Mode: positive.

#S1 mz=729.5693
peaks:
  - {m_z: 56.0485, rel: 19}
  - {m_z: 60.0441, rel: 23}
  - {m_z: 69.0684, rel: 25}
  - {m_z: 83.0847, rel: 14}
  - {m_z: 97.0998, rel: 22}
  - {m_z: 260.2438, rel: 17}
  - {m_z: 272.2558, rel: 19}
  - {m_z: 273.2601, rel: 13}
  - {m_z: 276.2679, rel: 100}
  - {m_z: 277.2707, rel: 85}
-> Composition C41H78NO9+; not identified further. What was isolated is the M+1 isotope of that ion. tR 591 s.

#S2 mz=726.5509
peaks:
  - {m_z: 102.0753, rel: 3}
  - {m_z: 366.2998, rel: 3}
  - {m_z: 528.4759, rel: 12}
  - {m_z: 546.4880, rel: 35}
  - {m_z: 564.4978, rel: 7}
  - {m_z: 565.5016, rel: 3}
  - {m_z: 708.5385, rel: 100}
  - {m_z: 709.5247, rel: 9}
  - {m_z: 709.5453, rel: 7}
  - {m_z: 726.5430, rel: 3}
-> Likely the lipid HexCer 35:3;O3 (C41H75NO9, [M+H]+). (p = 0.76). tR 591 s.

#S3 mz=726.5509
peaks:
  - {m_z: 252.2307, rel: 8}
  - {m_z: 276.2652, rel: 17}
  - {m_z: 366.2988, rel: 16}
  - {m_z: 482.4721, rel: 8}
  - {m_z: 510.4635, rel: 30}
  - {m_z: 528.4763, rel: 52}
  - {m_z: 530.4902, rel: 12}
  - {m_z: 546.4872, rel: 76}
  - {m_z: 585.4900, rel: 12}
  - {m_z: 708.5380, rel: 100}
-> Likely the lipid HexCer 35:3;O3 (C41H75NO9, [M+H]+). (p = 0.86). tR 591 s.

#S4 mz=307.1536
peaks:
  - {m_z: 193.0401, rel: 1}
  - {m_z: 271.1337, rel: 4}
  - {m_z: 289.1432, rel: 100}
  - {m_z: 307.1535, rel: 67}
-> Likely formula C17H22O5 ([M+H]+, ion C17H23O5+). (p = 0.88). tR 592 s.
Structure candidates for C17H22O5 [M+H]+, most likely first: 5-Oxolasiodiplodin, COc1cc(O)cc2c1C(=O)OC(C)CC(=O)CCCCC2 (24%); something else (76%)

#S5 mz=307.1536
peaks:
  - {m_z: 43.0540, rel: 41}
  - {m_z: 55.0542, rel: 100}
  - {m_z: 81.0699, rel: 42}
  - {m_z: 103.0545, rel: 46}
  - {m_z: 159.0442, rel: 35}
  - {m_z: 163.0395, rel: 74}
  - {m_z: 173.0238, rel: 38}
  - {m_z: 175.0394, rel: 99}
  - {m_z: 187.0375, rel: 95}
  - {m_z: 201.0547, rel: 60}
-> Main product ions: 175.0394 C10H7O3+, 55.0542 C4H7+. Likely formula C17H22O5 ([M+H]+, ion C17H23O5+). (p = 0.89). tR 592 s.
Structure candidates for C17H22O5 [M+H]+, most likely first: CCCCCCCC1CC2=CC(=O)C(C(=O)O)=C(O)C2=CO1 (15%); something else (85%)

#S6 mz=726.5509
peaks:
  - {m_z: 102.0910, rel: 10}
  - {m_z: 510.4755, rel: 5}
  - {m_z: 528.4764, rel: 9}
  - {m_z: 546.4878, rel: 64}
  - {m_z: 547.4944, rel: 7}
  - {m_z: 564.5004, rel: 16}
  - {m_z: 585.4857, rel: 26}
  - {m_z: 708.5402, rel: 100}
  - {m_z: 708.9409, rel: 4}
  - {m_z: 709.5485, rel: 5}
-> Likely the lipid HexCer 35:3;O3 (C41H75NO9, [M+H]+). (p = 0.74). tR 592 s.

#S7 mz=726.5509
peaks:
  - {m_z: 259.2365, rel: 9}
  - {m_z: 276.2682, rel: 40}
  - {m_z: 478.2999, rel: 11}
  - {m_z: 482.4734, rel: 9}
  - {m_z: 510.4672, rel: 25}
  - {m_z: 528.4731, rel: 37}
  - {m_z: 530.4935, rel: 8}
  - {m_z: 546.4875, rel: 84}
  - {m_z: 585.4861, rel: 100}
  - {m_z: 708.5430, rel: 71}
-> Fragment formulas: 708.5430 C41H74NO8+, 585.4861 C38H65O4+, 546.4875 C35H64NO3+. Likely the lipid HexCer 35:3;O3 (C41H75NO9, [M+H]+). (p = 0.83). tR 592 s.

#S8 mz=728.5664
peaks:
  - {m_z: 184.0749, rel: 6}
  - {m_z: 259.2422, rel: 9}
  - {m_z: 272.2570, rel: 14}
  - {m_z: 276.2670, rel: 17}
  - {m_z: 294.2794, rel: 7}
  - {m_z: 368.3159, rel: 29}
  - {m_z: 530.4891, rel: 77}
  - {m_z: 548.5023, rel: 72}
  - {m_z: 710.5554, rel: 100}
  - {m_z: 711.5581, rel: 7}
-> Likely formula C41H77NO9 ([M+H]+, ion C41H78NO9+). (p = 0.92). tR 593 s.

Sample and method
Source: Penicillium atrosanguineum
Instrument: 6545 Q-TOF LC/MS
Preparation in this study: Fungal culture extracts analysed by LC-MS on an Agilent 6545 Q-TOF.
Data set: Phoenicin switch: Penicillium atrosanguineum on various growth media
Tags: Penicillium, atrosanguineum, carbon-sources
